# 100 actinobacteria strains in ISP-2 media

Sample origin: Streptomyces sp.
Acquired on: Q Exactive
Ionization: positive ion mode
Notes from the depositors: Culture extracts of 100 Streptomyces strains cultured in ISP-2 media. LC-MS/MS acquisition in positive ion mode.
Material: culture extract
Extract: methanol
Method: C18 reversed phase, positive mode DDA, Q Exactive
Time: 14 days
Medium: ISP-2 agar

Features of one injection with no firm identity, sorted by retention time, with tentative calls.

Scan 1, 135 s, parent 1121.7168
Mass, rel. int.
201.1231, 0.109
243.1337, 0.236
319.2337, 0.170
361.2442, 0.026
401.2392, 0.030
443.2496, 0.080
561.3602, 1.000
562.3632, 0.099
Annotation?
The ion is C50H97N12O16+. Some main peaks are unassigned, so the spectrum may be mixed.

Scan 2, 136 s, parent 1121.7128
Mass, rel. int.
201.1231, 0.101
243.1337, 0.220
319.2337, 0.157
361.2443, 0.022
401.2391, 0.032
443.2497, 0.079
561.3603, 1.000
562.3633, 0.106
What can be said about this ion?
The ion is C50H97N12O16+. Some main peaks are unassigned, so the spectrum may be mixed.

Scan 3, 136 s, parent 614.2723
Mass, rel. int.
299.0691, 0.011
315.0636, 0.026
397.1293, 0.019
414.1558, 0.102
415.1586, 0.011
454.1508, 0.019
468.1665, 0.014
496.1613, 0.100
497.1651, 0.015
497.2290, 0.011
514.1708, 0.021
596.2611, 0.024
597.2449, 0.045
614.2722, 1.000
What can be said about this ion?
Mass differences fit NH3 to 597.2449, H2O to 596.2611. Ranked ion formulas (unconfirmed): C31H40N3O10+ (score 0.12, explains 93%). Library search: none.

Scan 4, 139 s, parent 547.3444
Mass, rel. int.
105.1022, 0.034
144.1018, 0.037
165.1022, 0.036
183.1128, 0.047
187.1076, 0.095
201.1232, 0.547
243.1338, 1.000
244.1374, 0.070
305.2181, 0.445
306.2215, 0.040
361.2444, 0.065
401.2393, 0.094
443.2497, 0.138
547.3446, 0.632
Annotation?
Tentatively CC(=O)N(O)CCCCCNC(=O)CCC(=O)N(O)CCCCCNC(=O)CCC(=O)N(O)CCCCN (C24H46N6O8, [M+H]+). Class: Fatty Acyls.
Assigned peaks: 183.1128 = C9H15N2O2+; 187.1076 = C8H15N2O3+; 201.1232 = C9H17N2O3+; 243.1338 = C11H19N2O4+; 305.2181 = C13H29N4O4+; 361.2444 = C16H33N4O5+; 401.2393 = C18H33N4O6+; 443.2497 = C20H35N4O7+; 547.3446 = C24H47N6O8+ precursor
Ranked candidates for C24H46N6O8 [M+H]+: CC(=O)N(O)CCCCCNC(=O)CCC(=O)N(O)CCCCCNC(=O)CCC(=O)N(O)CCCCN (52%); not listed (48%)

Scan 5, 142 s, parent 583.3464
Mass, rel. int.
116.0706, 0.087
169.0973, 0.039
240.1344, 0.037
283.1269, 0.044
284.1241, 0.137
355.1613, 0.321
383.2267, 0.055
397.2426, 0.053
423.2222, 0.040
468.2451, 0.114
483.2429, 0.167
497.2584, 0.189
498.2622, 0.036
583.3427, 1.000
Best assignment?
By mass alone: 169.0973 C8H13N2O2+, 116.0706 C5H10NO2+. Formula: undetermined. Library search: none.

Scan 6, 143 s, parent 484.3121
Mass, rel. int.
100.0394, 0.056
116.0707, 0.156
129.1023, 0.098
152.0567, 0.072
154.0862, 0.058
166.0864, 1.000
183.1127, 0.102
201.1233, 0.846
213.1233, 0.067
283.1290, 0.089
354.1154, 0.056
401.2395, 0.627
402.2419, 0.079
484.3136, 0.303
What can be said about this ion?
Likely formula C23H41N5O6 ([M+H]+, ion C23H42N5O6+).
Assigned peaks: 100.0394 = C4H6NO2+; 116.0707 = C5H10NO2+; 129.1023 = C6H13N2O+; 152.0567 = C5H6N5O+; 154.0862 = C8H12NO2+; 166.0864 = C9H12NO2+; 183.1127 = C9H15N2O2+; 201.1233 = C9H17N2O3+; 213.1233 = C10H17N2O3+; 283.1290 = C13H19N2O5+; 401.2395 = C18H33N4O6+ loss of C5H9N; 484.3136 = C23H42N5O6+ precursor

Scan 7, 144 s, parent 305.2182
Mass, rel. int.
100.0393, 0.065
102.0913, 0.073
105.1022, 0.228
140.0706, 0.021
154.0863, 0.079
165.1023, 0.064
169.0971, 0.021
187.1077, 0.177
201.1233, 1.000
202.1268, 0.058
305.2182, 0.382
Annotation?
Likely formula C13H28N4O4 ([M+H]+, ion C13H29N4O4+).
Assigned peaks: 100.0393 = C4H6NO2+; 102.0913 = C5H12NO+; 105.1022 = C4H13N2O+; 154.0863 = C8H12NO2+; 165.1023 = C9H13N2O+; 187.1077 = C8H15N2O3+; 201.1233 = C9H17N2O3+; 305.2182 = C13H29N4O4+ precursor
Ranked candidates for C13H28N4O4 [M+H]+: NCCCCN(O)C(=O)CCC(=O)NCCCCCNO (in silico) (13%); NCCCCCN(O)C(=O)CCC(=O)NCCCCNO (in silico) (7%); not listed (80%)

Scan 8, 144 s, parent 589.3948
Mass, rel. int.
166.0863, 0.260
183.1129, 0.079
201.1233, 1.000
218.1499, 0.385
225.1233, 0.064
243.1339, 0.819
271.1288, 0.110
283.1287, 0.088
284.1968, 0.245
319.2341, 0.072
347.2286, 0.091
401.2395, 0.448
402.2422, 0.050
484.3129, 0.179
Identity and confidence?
By mass alone: 166.0863 C9H12NO2+. Ranked ion formulas (unconfirmed): C32H53N4O6+ (score 0.15, explains 86%). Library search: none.

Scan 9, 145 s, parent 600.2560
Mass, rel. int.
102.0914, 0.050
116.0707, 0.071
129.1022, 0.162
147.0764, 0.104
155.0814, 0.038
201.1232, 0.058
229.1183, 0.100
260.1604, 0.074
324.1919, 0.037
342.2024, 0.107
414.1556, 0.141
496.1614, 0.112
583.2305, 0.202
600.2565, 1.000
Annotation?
Mass differences fit NH3 to 583.2305. By mass alone: 155.0814 C7H11N2O2+, 147.0764 C5H11N2O3+, 129.1022 C6H13N2O+, 116.0707 C5H10NO2+, 102.0914 C5H12NO+. Ranked ion formulas (unconfirmed): C31H34N7O6+ (score 0.27, explains 89%); C30H38N3O10+ (score 0.20, explains 96%); C25H43N3NaO10S+ (score 0.09, explains 96%). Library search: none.

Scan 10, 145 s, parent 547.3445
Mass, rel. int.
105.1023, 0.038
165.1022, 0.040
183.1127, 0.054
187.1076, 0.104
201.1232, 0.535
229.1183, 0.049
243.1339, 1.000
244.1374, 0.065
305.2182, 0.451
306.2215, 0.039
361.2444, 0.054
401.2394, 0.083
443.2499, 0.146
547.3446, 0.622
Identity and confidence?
Tentatively CC(=O)N(O)CCCCCNC(=O)CCC(=O)N(O)CCCCCNC(=O)CCC(=O)N(O)CCCCN (C24H46N6O8, [M+H]+). Class: Fatty Acyls.
Assigned peaks: 183.1127 = C9H15N2O2+; 187.1076 = C8H15N2O3+; 201.1232 = C9H17N2O3+; 229.1183 = C10H17N2O4+; 243.1339 = C11H19N2O4+; 305.2182 = C13H29N4O4+; 361.2444 = C16H33N4O5+; 401.2394 = C18H33N4O6+; 443.2499 = C20H35N4O7+; 547.3446 = C24H47N6O8+ precursor
Ranked candidates for C24H46N6O8 [M+H]+: CC(=O)N(O)CCCCCNC(=O)CCC(=O)N(O)CCCCCNC(=O)CCC(=O)N(O)CCCCN (52%); not listed (48%)

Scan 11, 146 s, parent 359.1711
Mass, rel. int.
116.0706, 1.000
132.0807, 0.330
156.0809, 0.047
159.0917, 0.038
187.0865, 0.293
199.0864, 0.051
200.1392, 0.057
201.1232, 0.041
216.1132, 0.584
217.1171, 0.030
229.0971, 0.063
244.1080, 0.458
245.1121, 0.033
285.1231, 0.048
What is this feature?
Tentatively NCC(=O)NC(Cc1c[nH]c2ccccc12)C(=O)N1CCCC1C(=O)O or a related isomer (C18H22N4O4, [M+H]+). Class: Carboxylic acids and derivatives.
Assigned peaks: 116.0706 = C5H10NO2+; 132.0807 = C9H10N+; 156.0809 = C11H10N+; 187.0865 = C11H11N2O+; 199.0864 = C12H11N2O+; 200.1392 = C9H18N3O2+; 201.1232 = C9H17N2O3+; 216.1132 = C12H14N3O+; 229.0971 = C13H13N2O2+; 244.1080 = C13H14N3O2+; 285.1231 = C16H17N2O3+ loss of C2H6N2O
Ranked candidates for C18H22N4O4 [M+H]+: NCC(=O)NC(Cc1c[nH]c2ccccc12)C(=O)N1CCCC1C(=O)O (60%); not listed (40%)

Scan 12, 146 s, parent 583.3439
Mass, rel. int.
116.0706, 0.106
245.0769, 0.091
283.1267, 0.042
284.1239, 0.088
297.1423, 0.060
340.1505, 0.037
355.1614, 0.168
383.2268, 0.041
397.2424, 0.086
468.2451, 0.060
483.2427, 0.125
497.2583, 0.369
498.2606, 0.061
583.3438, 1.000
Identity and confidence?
Tentatively deferoxamine, CC(=O)N(O)CCCCCNC(=O)CCC(=O)N(O)CCCCCNC(=O)CCC(=O)N(O)CCCCCN or a related isomer (C25H48N6O8, [M+Na]+). This scan alone may not settle the call.
Assigned peaks: 116.0706 = C5H10NO2+; 245.0769 = C9H13N2O6+; 284.1239 = C12H18N3O5+; 340.1505 = C15H22N3O6+; 355.1614 = C15H23N4O6+; 383.2268 = C16H32N4NaO5+; 397.2424 = C17H34N4NaO5+; 483.2427 = C20H36N4NaO8+; 497.2583 = C21H38N4NaO8+ loss of C4H10N2; 583.3438 = C25H48N6NaO8+ precursor
Ranked candidates for C25H48N6O8 [M+Na]+: deferoxamine, CC(=O)N(O)CCCCCNC(=O)CCC(=O)N(O)CCCCCNC(=O)CCC(=O)N(O)CCCCCN (23%); CCCC(CNC(=O)CCC(=O)N(O)CCCCCN)N(O)C(=O)CCC(=O)NCCCCCN(O)C(C)=O (6%); CCC(=O)N(C(=O)N(O)CCCCCN)C(CC)CCN(O)C(=O)CCC(=O)NCCCCCN(O)C(C)=O (6%); CC(=O)ONCCCCCNC(=O)CCC(=O)N(O)CCCCCNC(=O)CCC(=O)N(O)CCCCCN (5%); not listed (60%)

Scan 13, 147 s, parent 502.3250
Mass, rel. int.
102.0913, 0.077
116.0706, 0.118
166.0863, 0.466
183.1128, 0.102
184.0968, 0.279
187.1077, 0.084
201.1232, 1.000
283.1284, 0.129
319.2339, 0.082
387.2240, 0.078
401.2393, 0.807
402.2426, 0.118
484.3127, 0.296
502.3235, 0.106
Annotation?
Tentatively NCCCCCN(O)C(=O)CCC(=O)NCCCCCN(O)C(=O)CCC(=O)NCCCCC=O (C23H43N5O7, [M+H]+). Class: Fatty Acyls.
Assigned peaks: 102.0913 = C5H12NO+; 116.0706 = C5H10NO2+; 166.0863 = C9H12NO2+; 183.1128 = C9H15N2O2+; 184.0968 = C9H14NO3+; 187.1077 = C8H15N2O3+; 201.1232 = C9H17N2O3+; 283.1284 = C13H19N2O5+; 319.2339 = C14H31N4O4+; 387.2240 = C17H31N4O6+; 401.2393 = C18H33N4O6+; 484.3127 = C23H42N5O6+ loss of H2O; 502.3235 = C23H44N5O7+ precursor
Ranked candidates for C23H43N5O7 [M+H]+: NCCCCCN(O)C(=O)CCC(=O)NCCCCCN(O)C(=O)CCC(=O)NCCCCC=O (70%); not listed (30%)

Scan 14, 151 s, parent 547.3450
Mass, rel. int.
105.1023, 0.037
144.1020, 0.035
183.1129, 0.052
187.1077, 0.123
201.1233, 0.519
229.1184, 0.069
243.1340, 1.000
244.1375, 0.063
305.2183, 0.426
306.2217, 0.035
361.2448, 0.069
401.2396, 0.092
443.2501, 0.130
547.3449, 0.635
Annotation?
Tentatively CC(=O)N(O)CCCCCNC(=O)CCC(=O)N(O)CCCCCNC(=O)CCC(=O)N(O)CCCCN (C24H46N6O8, [M+H]+). Class: Fatty Acyls.
Assigned peaks: 183.1129 = C9H15N2O2+; 187.1077 = C8H15N2O3+; 201.1233 = C9H17N2O3+; 229.1184 = C10H17N2O4+; 243.1340 = C11H19N2O4+; 305.2183 = C13H29N4O4+; 361.2448 = C16H33N4O5+; 401.2396 = C18H33N4O6+; 443.2501 = C20H35N4O7+; 547.3449 = C24H47N6O8+ precursor
Ranked candidates for C24H46N6O8 [M+H]+: CC(=O)N(O)CCCCCNC(=O)CCC(=O)N(O)CCCCCNC(=O)CCC(=O)N(O)CCCCN (52%); not listed (48%)

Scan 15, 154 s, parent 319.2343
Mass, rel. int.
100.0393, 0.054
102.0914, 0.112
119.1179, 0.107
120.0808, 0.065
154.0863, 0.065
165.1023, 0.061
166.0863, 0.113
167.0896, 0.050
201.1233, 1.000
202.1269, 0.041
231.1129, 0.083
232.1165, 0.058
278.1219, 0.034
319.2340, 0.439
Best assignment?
Tentative composition C14H31N4O4+. Possibly formed in the source.
Assigned peaks: 100.0393 = C4H6NO2+; 102.0914 = C5H12NO+; 119.1179 = C5H15N2O+; 120.0808 = C8H10N+; 154.0863 = C8H12NO2+; 165.1023 = C9H13N2O+; 166.0863 = C9H12NO2+; 201.1233 = C9H17N2O3+; 319.2340 = C14H31N4O4+ precursor

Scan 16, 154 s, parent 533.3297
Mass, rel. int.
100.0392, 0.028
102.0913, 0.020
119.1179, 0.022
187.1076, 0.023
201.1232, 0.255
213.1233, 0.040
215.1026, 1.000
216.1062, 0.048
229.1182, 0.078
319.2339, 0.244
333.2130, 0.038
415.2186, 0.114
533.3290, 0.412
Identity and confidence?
Likely formula C23H44N6O8 ([M+H]+, ion C23H45N6O8+). Class: Fatty Acyls.
Assigned peaks: 201.1232 = C9H17N2O3+; 213.1233 = C10H17N2O3+; 215.1026 = C9H15N2O4+; 229.1182 = C10H17N2O4+; 319.2339 = C14H31N4O4+; 415.2186 = C18H31N4O7+; 533.3290 = C23H45N6O8+ precursor
Ranked candidates for C23H44N6O8 [M+H]+: NCCCCCN(O)C(=O)CCC(=O)NCCCCCN(O)C(=O)CCC(=O)NCCCCC[N+](=O)[O-] (30%); NCCCCCN(O)C(=O)CCC(O)=NCCCCCN(O)C(=O)CCC(O)=NCCCCN(O)C=O (in silico) (4%); not listed (66%)

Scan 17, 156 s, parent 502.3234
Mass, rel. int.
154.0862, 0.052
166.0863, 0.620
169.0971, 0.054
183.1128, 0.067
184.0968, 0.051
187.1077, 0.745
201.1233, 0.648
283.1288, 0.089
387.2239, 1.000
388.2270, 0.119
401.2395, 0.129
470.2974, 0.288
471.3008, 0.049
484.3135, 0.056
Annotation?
Tentatively NCCCCCN(O)C(=O)CCC(=O)NCCCCCN(O)C(=O)CCC(=O)NCCCCC=O or a related isomer (C23H43N5O7, [M+H]+). Class: Fatty Acyls.
Assigned peaks: 154.0862 = C8H12NO2+; 166.0863 = C9H12NO2+; 169.0971 = C8H13N2O2+; 183.1128 = C9H15N2O2+; 184.0968 = C9H14NO3+; 187.1077 = C8H15N2O3+; 201.1233 = C9H17N2O3+; 283.1288 = C13H19N2O5+; 387.2239 = C17H31N4O6+; 401.2395 = C18H33N4O6+; 470.2974 = C22H40N5O6+ loss of CH4O; 484.3135 = C23H42N5O6+ loss of H2O
Ranked candidates for C23H43N5O7 [M+H]+: NCCCCCN(O)C(=O)CCC(=O)NCCCCCN(O)C(=O)CCC(=O)NCCCCC=O (18%); not listed (82%)

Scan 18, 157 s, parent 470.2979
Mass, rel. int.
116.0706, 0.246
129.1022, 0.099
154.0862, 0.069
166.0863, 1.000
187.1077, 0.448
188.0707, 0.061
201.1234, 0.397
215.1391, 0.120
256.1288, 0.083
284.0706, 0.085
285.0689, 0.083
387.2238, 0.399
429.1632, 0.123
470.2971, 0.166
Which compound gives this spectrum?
By mass alone: 154.0862 C8H12NO2+, 129.1022 C6H13N2O+, 116.0706 C5H10NO2+. Formula: undetermined. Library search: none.

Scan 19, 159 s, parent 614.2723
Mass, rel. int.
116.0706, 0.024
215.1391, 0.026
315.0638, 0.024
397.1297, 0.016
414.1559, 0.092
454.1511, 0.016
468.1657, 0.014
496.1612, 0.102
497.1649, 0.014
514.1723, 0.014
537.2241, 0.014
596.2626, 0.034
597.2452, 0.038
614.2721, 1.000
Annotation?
Mass differences fit NH3 to 597.2452, H2O to 596.2626. By mass alone: 116.0706 C5H10NO2+. Formula: undetermined. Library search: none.

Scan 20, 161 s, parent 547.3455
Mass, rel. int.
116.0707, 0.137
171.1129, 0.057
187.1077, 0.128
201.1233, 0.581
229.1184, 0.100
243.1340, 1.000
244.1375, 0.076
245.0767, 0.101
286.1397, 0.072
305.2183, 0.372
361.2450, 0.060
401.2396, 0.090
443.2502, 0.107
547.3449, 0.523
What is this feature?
Tentatively CC(=O)N(O)CCCCCNC(=O)CCC(=O)N(O)CCCCCNC(=O)CCC(=O)N(O)CCCCN (C24H46N6O8, [M+H]+). Class: Fatty Acyls.
Assigned peaks: 116.0707 = C5H10NO2+; 171.1129 = C8H15N2O2+; 187.1077 = C8H15N2O3+; 201.1233 = C9H17N2O3+; 229.1184 = C10H17N2O4+; 243.1340 = C11H19N2O4+; 245.0767 = C9H13N2O6+; 286.1397 = C12H20N3O5+; 305.2183 = C13H29N4O4+; 361.2450 = C16H33N4O5+; 401.2396 = C18H33N4O6+; 443.2502 = C20H35N4O7+; 547.3449 = C24H47N6O8+ precursor
Ranked candidates for C24H46N6O8 [M+H]+: CC(=O)N(O)CCCCCNC(=O)CCC(=O)N(O)CCCCCNC(=O)CCC(=O)N(O)CCCCN (51%); not listed (49%)

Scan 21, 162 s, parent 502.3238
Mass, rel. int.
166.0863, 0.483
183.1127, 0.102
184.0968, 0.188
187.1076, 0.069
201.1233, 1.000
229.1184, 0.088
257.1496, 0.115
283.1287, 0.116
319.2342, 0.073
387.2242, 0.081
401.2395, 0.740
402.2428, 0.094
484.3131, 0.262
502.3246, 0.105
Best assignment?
Tentatively NCCCCCN(O)C(=O)CCC(=O)NCCCCCN(O)C(=O)CCC(=O)NCCCCC=O (C23H43N5O7, [M+H]+). Class: Fatty Acyls.
Assigned peaks: 166.0863 = C9H12NO2+; 183.1127 = C9H15N2O2+; 184.0968 = C9H14NO3+; 187.1076 = C8H15N2O3+; 201.1233 = C9H17N2O3+; 229.1184 = C10H17N2O4+; 257.1496 = C12H21N2O4+; 283.1287 = C13H19N2O5+; 319.2342 = C14H31N4O4+; 387.2242 = C17H31N4O6+; 401.2395 = C18H33N4O6+; 484.3131 = C23H42N5O6+ loss of H2O; 502.3246 = C23H44N5O7+ precursor
Ranked candidates for C23H43N5O7 [M+H]+: NCCCCCN(O)C(=O)CCC(=O)NCCCCCN(O)C(=O)CCC(=O)NCCCCC=O (69%); not listed (31%)

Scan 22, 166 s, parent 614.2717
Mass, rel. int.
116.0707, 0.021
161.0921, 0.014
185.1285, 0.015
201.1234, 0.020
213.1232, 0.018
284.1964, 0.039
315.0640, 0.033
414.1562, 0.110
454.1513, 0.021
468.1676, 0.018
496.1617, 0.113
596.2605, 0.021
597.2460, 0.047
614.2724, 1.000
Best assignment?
Mass differences fit NH3 to 597.2460, H2O to 596.2605. Ranked ion formulas (unconfirmed): C29H37FN7O7+ (score 0.68, explains 100%); C32H36N7O6+ (score 0.32, explains 97%). Assuming C29H37FN7O7+: fragment formulas: 597.2460 C29H34FN6O7+, 596.2605 C29H35FN7O6+, 496.1617 C24H23FN5O6+, 454.1513 C22H21FN5O5+, 284.1964 C14H26N3O3+, 213.1232 C10H17N2O3+, 201.1234 C9H17N2O3+, 185.1285 C9H17N2O2+, 161.0921 C6H13N2O3+, 116.0707 C5H10NO2+. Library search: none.

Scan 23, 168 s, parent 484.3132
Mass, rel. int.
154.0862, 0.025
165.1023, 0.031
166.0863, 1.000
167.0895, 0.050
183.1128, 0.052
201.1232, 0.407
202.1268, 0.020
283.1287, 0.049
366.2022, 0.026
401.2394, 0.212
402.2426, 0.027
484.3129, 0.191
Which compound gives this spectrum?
Tentative composition C23H42N5O6+. Possibly formed in the source.
Assigned peaks: 166.0863 = C9H12NO2+; 183.1128 = C9H15N2O2+; 201.1232 = C9H17N2O3+; 283.1287 = C13H19N2O5+; 401.2394 = C18H33N4O6+ loss of C5H9N; 484.3129 = C23H42N5O6+ precursor

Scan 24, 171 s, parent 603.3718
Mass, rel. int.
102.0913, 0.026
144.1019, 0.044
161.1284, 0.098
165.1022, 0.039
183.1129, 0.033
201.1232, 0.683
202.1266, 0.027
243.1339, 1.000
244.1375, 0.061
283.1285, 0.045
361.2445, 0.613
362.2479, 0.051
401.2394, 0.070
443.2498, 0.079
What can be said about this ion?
[M+H]+ of C27H50N6O9; probably CC(=O)NCCCCCN(O)C(=O)CCC(=O)NCCCCCN(O)C(=O)CCC(=O)NCCCCCN(O)C(C)=O or a near isomer. Class: Fatty Acyls.
Assigned peaks: 144.1019 = C7H14NO2+; 161.1284 = C7H17N2O2+; 201.1232 = C9H17N2O3+; 243.1339 = C11H19N2O4+; 283.1285 = C13H19N2O5+; 361.2445 = C16H33N4O5+; 401.2394 = C18H33N4O6+; 443.2498 = C20H35N4O7+
Ranked candidates for C27H50N6O9 [M+H]+: CC(=O)NCCCCCN(O)C(=O)CCC(=O)NCCCCCN(O)C(=O)CCC(=O)NCCCCCN(O)C(C)=O (19%); not listed (81%)

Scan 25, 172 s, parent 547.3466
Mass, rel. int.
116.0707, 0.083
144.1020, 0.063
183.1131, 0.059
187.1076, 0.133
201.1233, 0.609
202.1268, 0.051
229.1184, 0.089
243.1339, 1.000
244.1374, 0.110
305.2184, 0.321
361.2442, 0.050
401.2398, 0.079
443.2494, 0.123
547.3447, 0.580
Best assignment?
Tentatively CC(=O)N(O)CCCCCNC(=O)CCC(=O)N(O)CCCCCNC(=O)CCC(=O)N(O)CCCCN (C24H46N6O8, [M+H]+). Class: Fatty Acyls.
Assigned peaks: 116.0707 = C5H10NO2+; 144.1020 = C7H14NO2+; 183.1131 = C9H15N2O2+; 187.1076 = C8H15N2O3+; 201.1233 = C9H17N2O3+; 229.1184 = C10H17N2O4+; 243.1339 = C11H19N2O4+; 305.2184 = C13H29N4O4+; 361.2442 = C16H33N4O5+; 401.2398 = C18H33N4O6+; 443.2494 = C20H35N4O7+; 547.3447 = C24H47N6O8+ precursor
Ranked candidates for C24H46N6O8 [M+H]+: CC(=O)N(O)CCCCCNC(=O)CCC(=O)N(O)CCCCCNC(=O)CCC(=O)N(O)CCCCN (52%); not listed (48%)

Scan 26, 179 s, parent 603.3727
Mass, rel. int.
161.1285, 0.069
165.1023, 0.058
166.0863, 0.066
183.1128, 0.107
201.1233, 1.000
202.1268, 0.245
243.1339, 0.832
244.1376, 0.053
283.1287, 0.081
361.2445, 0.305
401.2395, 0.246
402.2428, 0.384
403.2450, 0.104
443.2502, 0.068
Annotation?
[M+H]+ of C27H50N6O9; probably CC(=O)NCCCCCN(O)C(=O)CCC(=O)NCCCCCN(O)C(=O)CCC(=O)NCCCCCN(O)C(C)=O or a near isomer. Class: Fatty Acyls.
Assigned peaks: 161.1285 = C7H17N2O2+; 165.1023 = C9H13N2O+; 166.0863 = C9H12NO2+; 183.1128 = C9H15N2O2+; 201.1233 = C9H17N2O3+; 243.1339 = C11H19N2O4+; 283.1287 = C13H19N2O5+; 361.2445 = C16H33N4O5+; 401.2395 = C18H33N4O6+; 443.2502 = C20H35N4O7+
Ranked candidates for C27H50N6O9 [M+H]+: CC(=O)NCCCCCN(O)C(=O)CCC(=O)NCCCCCN(O)C(=O)CCC(=O)NCCCCCN(O)C(C)=O (18%); not listed (82%)

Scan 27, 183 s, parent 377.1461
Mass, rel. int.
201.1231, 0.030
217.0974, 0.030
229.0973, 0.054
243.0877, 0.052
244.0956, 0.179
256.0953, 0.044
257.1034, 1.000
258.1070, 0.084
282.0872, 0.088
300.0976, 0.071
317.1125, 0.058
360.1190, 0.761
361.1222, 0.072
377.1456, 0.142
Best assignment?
[M+H]+ of C17H20N4O6, probably Riboflavin, Cc1cc2nc3c(=O)[nH]c(=O)nc-3n(CC(O)C(O)C(O)CO)c2cc1C. Class: Pteridines and derivatives.
Assigned peaks: 229.0973 = C13H13N2O2+; 243.0877 = C12H11N4O2+; 244.0956 = C12H12N4O2+•; 257.1034 = C13H13N4O2+; 282.0872 = C15H12N3O3+ loss of C2H9NO3; 300.0976 = C15H14N3O4+ loss of C2H7NO2; 317.1125 = C16H17N2O5+ loss of CH4N2O; 360.1190 = C17H18N3O6+ loss of NH3; 377.1456 = C17H21N4O6+ precursor
Ranked candidates for C17H20N4O6 [M+H]+: Riboflavin, Cc1cc2nc3c(=O)[nH]c(=O)nc-3n(CC(O)C(O)C(O)CO)c2cc1C (81%); not listed (19%)

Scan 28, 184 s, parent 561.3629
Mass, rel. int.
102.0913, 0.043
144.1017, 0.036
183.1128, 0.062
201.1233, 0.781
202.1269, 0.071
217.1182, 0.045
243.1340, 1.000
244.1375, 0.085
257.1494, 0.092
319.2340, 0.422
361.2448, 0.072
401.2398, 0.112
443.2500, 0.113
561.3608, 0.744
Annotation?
[M+H]+ of C25H48N6O8, probably deferoxamine, CC(=O)N(O)CCCCCNC(=O)CCC(=O)N(O)CCCCCNC(=O)CCC(=O)N(O)CCCCCN.
Assigned peaks: 102.0913 = C5H12NO+; 183.1128 = C9H15N2O2+; 201.1233 = C9H17N2O3+; 217.1182 = C9H17N2O4+; 243.1340 = C11H19N2O4+; 257.1494 = C12H21N2O4+; 319.2340 = C14H31N4O4+; 361.2448 = C16H33N4O5+; 401.2398 = C18H33N4O6+; 443.2500 = C20H35N4O7+; 561.3608 = C25H49N6O8+ precursor
Ranked candidates for C25H48N6O8 [M+H]+: deferoxamine, CC(=O)N(O)CCCCCNC(=O)CCC(=O)N(O)CCCCCNC(=O)CCC(=O)N(O)CCCCCN (86%); not listed (14%)

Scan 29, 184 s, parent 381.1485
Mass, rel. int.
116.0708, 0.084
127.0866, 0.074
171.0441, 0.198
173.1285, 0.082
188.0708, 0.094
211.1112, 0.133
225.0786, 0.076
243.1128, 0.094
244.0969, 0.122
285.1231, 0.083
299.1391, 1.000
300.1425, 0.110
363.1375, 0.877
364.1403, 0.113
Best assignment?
Mass differences fit H2O to 363.1375. By mass alone: 173.1285 C8H17N2O2+, 127.0866 C6H11N2O+, 116.0708 C5H10NO2+. Ranked ion formulas (unconfirmed): C18H25N2O5S+ (score 0.18, explains 92%). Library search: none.
